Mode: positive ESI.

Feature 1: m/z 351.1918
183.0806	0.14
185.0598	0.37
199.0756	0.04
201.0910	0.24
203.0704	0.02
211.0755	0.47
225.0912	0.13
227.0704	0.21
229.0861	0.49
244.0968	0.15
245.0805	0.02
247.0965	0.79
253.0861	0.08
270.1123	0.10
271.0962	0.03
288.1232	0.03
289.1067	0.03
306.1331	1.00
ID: Ion formula probably C18H27N2O5+. (p = 0.51). RT 2.1 min.
Annotated peaks: 183.0806 C13H11O+ loss of C5H16N2O4; 185.0598 C12H9O2+ loss of C6H18N2O3; 201.0910 C13H13O2+ loss of C5H14N2O3; 225.0912 C15H13O2+ loss of C3H14N2O3; 247.0965 C14H15O4+ loss of C4H12N2O; 270.1123 C16H16NO3+ loss of C2H11NO2; 306.1331 C16H20NO5+ loss of C2H7N

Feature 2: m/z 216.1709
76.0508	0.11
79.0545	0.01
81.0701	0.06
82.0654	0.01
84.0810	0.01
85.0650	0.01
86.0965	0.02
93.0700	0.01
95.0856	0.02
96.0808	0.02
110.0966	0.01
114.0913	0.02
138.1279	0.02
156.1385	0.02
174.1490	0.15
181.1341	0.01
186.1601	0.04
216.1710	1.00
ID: Likely formula C10H21N3O2 ([M+H]+, ion C10H22N3O2+). (p = 0.75). RT 2.2 min.
Annotated peaks: 79.0545 C6H7+ loss of C4H15N3O2; 81.0701 C6H9+ loss of C4H13N3O2; 82.0654 C5H8N+ loss of C5H14N2O2; 84.0810 C5H10N+ loss of C5H12N2O2; 86.0965 C5H12N+ loss of C5H10N2O2; 93.0700 C7H9+ loss of C3H13N3O2; 95.0856 C7H11+ loss of C3H11N3O2; 96.0808 C6H10N+ loss of C4H12N2O2; 110.0966 C7H12N+ loss of C3H10N2O2; 114.0913 C6H12NO+ loss of C4H10N2O; 138.1279 C9H16N+ loss of CH6N2O2; 156.1385 C9H18NO+ loss of CH4N2O; 174.1490 C9H20NO2+ loss of CH2N2; 181.1341 C10H17N2O+ loss of H2O + NH3; 186.1601 C9H20N3O+ loss of CH2O; 216.1710 C10H22N3O2+ precursor

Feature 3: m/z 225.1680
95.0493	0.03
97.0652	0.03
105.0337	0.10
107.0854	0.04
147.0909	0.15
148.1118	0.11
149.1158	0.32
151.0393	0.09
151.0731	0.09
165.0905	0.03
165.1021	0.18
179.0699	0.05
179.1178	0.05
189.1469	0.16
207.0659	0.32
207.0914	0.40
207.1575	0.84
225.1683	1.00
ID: Ion formula probably C13H22NO2+. The selected precursor is its M+1 isotope peak. RT 2.3 min.

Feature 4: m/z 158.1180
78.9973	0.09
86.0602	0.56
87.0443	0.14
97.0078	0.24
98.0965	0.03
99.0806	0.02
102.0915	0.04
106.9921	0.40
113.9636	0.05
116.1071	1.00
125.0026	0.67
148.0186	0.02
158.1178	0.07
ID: Likely formula C8H15NO2 ([M+H]+, ion C8H16NO2+). (p = 0.89). RT 2.3 min.
Annotated peaks: 86.0602 C4H8NO+ loss of C4H8O; 87.0443 C4H7O2+ loss of C4H9N; 102.0915 C5H12NO+ loss of C3H4O; 116.1071 C6H14NO+ loss of C2H2O; 158.1178 C8H16NO2+ precursor

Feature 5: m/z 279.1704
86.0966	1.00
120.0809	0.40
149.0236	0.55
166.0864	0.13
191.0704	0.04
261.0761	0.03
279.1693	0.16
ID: Tentatively H-Leu-Phe-OH, CC(C)CC(N)C(=O)NC(Cc1ccccc1)C(=O)O or a related isomer (C15H22N2O3, [M+H]+). Class: Carboxylic acids and derivatives. (p = 0.51). RT 2.3 min.
Possible structures for C15H22N2O3 [M+H]+ (probability): H-Leu-Phe-OH, CC(C)CC(N)C(=O)NC(Cc1ccccc1)C(=O)O (51%); H-Ile-Phe, CCC(C)C(N)C(=O)NC(Cc1ccccc1)C(=O)O (6%); none of these (43%)
Annotated peaks: 86.0966 C5H12N+ loss of C10H11NO3; 120.0809 C8H10N+ loss of C7H13NO3; 149.0236 C8H5O3+ loss of C7H18N2; 166.0864 C9H12NO2+ loss of C6H11NO; 279.1693 C15H23N2O3+ precursor

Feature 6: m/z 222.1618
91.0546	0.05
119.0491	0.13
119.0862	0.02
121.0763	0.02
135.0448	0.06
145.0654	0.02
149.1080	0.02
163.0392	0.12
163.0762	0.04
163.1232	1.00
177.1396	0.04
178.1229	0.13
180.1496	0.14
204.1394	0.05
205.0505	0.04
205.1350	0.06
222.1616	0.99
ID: Likely formula C12H19N3O ([M+H]+, ion C12H20N3O+). (p = 0.75). RT 2.3 min.
Annotated peaks: 91.0546 C7H7+ loss of C5H13N3O; 119.0491 C8H7O+ loss of C4H13N3; 163.1232 C10H15N2+ loss of C2H5NO; 177.1396 C11H17N2+ loss of CH3NO; 178.1229 C11H16NO+ loss of CH4N2; 180.1496 C10H18N3+ loss of C2H2O; 205.1350 C12H17N2O+ loss of NH3; 222.1616 C12H20N3O+ precursor

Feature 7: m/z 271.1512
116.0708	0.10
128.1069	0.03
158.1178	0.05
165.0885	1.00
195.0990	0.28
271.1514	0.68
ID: Not annotated. RT 2.4 min.

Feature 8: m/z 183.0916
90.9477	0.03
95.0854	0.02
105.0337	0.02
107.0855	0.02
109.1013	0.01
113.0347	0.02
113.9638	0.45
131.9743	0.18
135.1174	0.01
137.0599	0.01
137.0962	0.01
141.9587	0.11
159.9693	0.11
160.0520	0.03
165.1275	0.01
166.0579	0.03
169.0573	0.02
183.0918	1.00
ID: Ion formula probably C12H11N2+. The call may need more than this one scan. RT 2.4 min.

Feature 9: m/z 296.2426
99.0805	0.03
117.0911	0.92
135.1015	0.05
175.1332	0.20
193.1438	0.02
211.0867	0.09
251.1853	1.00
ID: [M+NH4]+ of C14H30O5; best candidate, uncertain: CCOCC(C)OCC(C)OCC(C)OCC(C)O. Class: Organooxygen compounds. A better scan would help confirm this. (p = 0.54). RT 2.4 min.
Possible structures for C14H30O5 [M+NH4]+ (probability): CCOCC(C)OCC(C)OCC(C)OCC(C)O (54%); 2-[2-[2-(2-ethoxypropoxy)propoxy]propoxy]propan-1-ol, CCOC(C)COC(C)COC(C)COC(C)CO (5%); none of these (41%)
Annotated peaks: 117.0911 C6H13O2+ loss of C8H21NO3; 135.1015 C6H15O3+ loss of C8H19NO2; 251.1853 C12H27O5+ loss of C2H7N

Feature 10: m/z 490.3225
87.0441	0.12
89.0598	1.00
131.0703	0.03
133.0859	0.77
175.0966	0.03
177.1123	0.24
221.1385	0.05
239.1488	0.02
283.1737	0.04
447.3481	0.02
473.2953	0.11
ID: Likely COCCOCCOCCOCCOCCOCCOCCOCCOCCOCCO (C21H44O11, [M+NH4]+). Class: Organooxygen compounds. (p = 0.71). RT 2.4 min.
Possible structures for C21H44O11 [M+NH4]+ (probability): COCCOCCOCCOCCOCCOCCOCCOCCOCCOCCO (71%); none of these (29%)
Annotated peaks: 87.0441 C4H7O2+; 89.0598 C4H9O2+; 133.0859 C6H13O3+; 177.1123 C8H17O4+; 221.1385 C10H21O5+; 283.1737 C12H27O7+ from *OCCOCCOCCOCCOCCOCCO; 473.2953 C21H45O11+ loss of NH3

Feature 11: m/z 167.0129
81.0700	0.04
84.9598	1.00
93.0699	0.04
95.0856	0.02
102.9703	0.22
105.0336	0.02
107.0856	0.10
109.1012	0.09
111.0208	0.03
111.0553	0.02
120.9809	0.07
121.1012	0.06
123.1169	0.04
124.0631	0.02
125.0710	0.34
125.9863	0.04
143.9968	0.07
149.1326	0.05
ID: Probably not a sample metabolite as such: calcium adduct ion, CaC5H7N2O2+. A better scan would help confirm this. (p = 0.87). RT 2.4 min.

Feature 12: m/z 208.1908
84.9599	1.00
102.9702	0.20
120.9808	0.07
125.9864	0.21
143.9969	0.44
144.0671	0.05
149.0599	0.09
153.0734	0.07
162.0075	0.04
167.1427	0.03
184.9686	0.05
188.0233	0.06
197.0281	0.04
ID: Ion formula probably C10H26NO3+. The call may need more than this one scan. Much of the strong signal is not assigned to this ion. RT 2.5 min.

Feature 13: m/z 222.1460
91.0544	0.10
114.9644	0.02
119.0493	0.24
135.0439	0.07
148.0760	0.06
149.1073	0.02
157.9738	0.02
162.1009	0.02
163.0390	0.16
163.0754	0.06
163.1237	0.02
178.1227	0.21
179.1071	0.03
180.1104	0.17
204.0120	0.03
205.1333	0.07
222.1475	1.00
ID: Ion formula C11H21NNaO2+; adduct and structure open. This ion alone may not settle the call. RT 2.6 min.

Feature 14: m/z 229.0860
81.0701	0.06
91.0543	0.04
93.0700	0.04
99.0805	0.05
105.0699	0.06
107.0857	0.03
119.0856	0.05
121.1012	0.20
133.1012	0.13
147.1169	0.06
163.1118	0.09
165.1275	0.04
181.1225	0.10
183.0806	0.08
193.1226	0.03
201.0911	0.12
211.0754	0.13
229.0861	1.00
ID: Ion formula C14H13O3+; adduct and structure open. RT 2.6 min.

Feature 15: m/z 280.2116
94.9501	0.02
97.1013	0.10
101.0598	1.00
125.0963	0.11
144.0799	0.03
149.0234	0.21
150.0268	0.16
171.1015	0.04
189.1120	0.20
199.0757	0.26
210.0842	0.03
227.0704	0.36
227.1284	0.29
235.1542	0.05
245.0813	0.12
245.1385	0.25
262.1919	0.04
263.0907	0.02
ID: Ion formula probably C13H30NO5+. RT 2.7 min.

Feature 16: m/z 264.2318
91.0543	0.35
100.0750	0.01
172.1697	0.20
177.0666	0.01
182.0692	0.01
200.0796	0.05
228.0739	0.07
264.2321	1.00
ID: Likely formula C17H30NO ([M]+, ion C17H30NO+). Class: Benzene and substituted derivatives. (p = 0.87). RT 2.7 min.
Possible structures (probability): C[N+](C)(CCCCCCCCO)Cc1ccccc1 as [M]+ (in silico) (15%); 10-(benzylamino)decan-1-ol, OCCCCCCCCCCNCc1ccccc1 as [M+H]+ (5%); none of these (80%)
Annotated peaks: 91.0543 C7H7+ loss of C10H23NO; 172.1697 C10H22NO+ loss of C7H8; 264.2321 C17H30NO+ precursor

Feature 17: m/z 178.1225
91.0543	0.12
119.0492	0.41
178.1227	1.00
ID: Ion formula C11H16NO+; adduct and structure open. (p = 1.00). RT 2.7 min.
Annotated peaks: 91.0543 C7H7+ loss of C4H9NO; 119.0492 C8H7O+ loss of C3H9N; 178.1227 C11H16NO+ precursor

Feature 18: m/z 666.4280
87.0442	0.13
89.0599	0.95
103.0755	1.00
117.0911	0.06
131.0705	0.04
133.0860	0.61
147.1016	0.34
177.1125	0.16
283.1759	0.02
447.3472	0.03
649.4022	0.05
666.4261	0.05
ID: Likely COCCOCCOCCOCCOCCOCCOCCOCCOCCOCCOCCOCCOCCOCCO (C29H60O15, [M+NH4]+). Class: Organooxygen compounds. (p = 0.72). RT 2.8 min.
Possible structures for C29H60O15 [M+NH4]+ (probability): COCCOCCOCCOCCOCCOCCOCCOCCOCCOCCOCCOCCOCCOCCO (72%); none of these (28%)
Annotated peaks: 87.0442 C4H7O2+; 89.0599 C4H9O2+; 103.0755 C5H11O2+ from *CCOCCOC; 117.0911 C6H13O2+; 131.0705 C6H11O3+; 133.0860 C6H13O3+; 147.1016 C7H15O3+ from *CCOCCOCCOC; 177.1125 C8H17O4+; 649.4022 C29H61O15+ loss of NH3; 666.4261 C29H64NO15+ precursor

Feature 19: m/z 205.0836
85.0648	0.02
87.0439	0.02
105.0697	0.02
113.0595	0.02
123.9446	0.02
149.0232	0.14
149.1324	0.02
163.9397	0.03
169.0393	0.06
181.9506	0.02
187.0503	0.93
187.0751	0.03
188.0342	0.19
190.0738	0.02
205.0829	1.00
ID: Ion formula C10H14NaO3+; adduct and structure open. This ion alone may not settle the call. Much of the strong signal is not assigned to this ion. RT 2.8 min.

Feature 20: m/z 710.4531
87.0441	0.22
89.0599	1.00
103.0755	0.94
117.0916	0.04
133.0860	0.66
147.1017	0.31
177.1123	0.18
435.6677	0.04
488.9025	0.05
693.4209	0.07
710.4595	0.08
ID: [M+NH4]+ of C31H64O16; best candidate, uncertain: COCCOCCOCCOCCOCCOCCOCCOCCOCCOCCOCCOCCOCCOCCOCCO. Class: Organooxygen compounds. (p = 0.62). RT 2.9 min.
Possible structures for C31H64O16 [M+NH4]+ (probability): COCCOCCOCCOCCOCCOCCOCCOCCOCCOCCOCCOCCOCCOCCOCCO (62%); none of these (38%)
Annotated peaks: 87.0441 C4H7O2+; 89.0599 C4H9O2+; 103.0755 C5H11O2+; 117.0916 C6H13O2+; 133.0860 C6H13O3+; 147.1017 C7H15O3+; 177.1123 C8H17O4+; 710.4595 C31H68NO16+ precursor

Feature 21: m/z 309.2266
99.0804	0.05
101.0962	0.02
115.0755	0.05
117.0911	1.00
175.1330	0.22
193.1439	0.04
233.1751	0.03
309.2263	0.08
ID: Tentatively PPG (5), CC(O)COC(C)COC(C)COC(C)COC(C)CO or a related isomer (C15H32O6, [M+H]+). Class: Organooxygen compounds. (p = 0.51). RT 2.9 min.
Possible structures for C15H32O6 [M+H]+ (probability): PPG (5), CC(O)COC(C)COC(C)COC(C)COC(C)CO (20%); OCCCOCCCOCCCOCCCOCCCO (10%); CC(O)COCC(C)OC(C)COCC(C)OC(C)CO (8%); CC(O)COC(C)COCC(C)OCC(C)OCC(C)O (5%); CC(O)COCC(C)OCC(C)OCC(C)OCC(C)O (in silico) (3%); none of these (54%)
Annotated peaks: 99.0804 C6H11O+; 115.0755 C6H11O2+ loss of C9H22O4; 117.0911 C6H13O2+ loss of C9H20O4; 175.1330 C9H19O3+ loss of C6H14O3; 309.2263 C15H33O6+ precursor

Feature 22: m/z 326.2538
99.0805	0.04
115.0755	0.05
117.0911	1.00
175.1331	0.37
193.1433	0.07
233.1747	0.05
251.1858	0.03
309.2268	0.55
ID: Tentatively PPG (5), CC(O)COC(C)COC(C)COC(C)COC(C)CO or a related isomer (C15H32O6, [M+NH4]+). (p = 0.57). RT 2.9 min.
Possible structures for C15H32O6 [M+NH4]+ (probability): PPG (5), CC(O)COC(C)COC(C)COC(C)COC(C)CO (33%); OCCCOCCCOCCCOCCCOCCCO (22%); CC(O)COCC(C)OCC(C)OCC(C)OCC(C)O (in silico) (6%); CC(O)COC(C)COCC(C)OCC(C)OCC(C)O (4%); CC(O)COCC(C)OC(C)COCC(C)OC(C)CO (3%); none of these (32%)
Annotated peaks: 115.0755 C6H11O2+; 117.0911 C6H13O2+; 175.1331 C9H19O3+ loss of C6H17NO3; 193.1433 C9H21O4+ loss of C6H15NO2; 233.1747 C12H25O4+ loss of C3H11NO2; 309.2268 C15H33O6+ loss of NH3

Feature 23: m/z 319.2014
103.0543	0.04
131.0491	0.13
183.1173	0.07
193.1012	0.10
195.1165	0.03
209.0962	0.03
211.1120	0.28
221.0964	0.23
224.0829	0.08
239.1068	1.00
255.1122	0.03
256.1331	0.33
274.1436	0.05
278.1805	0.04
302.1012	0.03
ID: Ion formula probably C18H27N2O3+. Much of the strong signal is not assigned to this ion. RT 2.9 min.

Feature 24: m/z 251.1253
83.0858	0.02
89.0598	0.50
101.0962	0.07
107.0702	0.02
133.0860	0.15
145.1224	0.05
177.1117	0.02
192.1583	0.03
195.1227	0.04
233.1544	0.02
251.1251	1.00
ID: Likely formula C12H20O4 ([M+Na]+, ion C12H20NaO4+). This ion alone may not settle the call. (p = 0.76). RT 2.9 min.
Annotated peaks: 89.0598 C4H9O2+ loss of C8H11NaO2; 101.0962 C6H13O+ loss of C6H7NaO3; 133.0860 C6H13O3+ loss of C6H7NaO; 145.1224 C8H17O2+ loss of C4H3NaO2; 251.1251 C12H20NaO4+ precursor

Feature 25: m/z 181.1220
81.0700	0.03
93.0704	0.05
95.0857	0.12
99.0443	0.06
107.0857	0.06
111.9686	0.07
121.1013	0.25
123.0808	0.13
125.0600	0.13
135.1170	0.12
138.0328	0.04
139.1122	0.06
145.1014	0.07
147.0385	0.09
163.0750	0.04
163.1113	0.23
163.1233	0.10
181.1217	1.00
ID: Likely formula C11H16O2 ([M+H]+, ion C11H17O2+). (p = 0.83). RT 3.0 min.
Annotated peaks: 81.0700 C6H9+ loss of C5H8O2; 93.0704 C7H9+ loss of C4H8O2; 95.0857 C7H11+ loss of C4H6O2; 99.0443 C5H7O2+ loss of C6H10; 107.0857 C8H11+ loss of C3H6O2; 121.1013 C9H13+ loss of C2H4O2; 123.0808 C8H11O+ loss of C3H6O; 125.0600 C7H9O2+ loss of C4H8; 135.1170 C10H15+ loss of CH2O2; 139.1122 C9H15O+ loss of C2H2O; 145.1014 C11H13+ loss of 2 H2O; 163.1113 C11H15O+ loss of H2O; 181.1217 C11H17O2+ precursor

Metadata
Sample origin: Amycolatopsis
Mass spectrometer: Q-Exactive
Study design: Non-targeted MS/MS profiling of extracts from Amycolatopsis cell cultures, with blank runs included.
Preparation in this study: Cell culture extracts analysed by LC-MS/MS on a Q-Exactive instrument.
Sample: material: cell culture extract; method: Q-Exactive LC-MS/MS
Study: Amycolatopsis Extracts
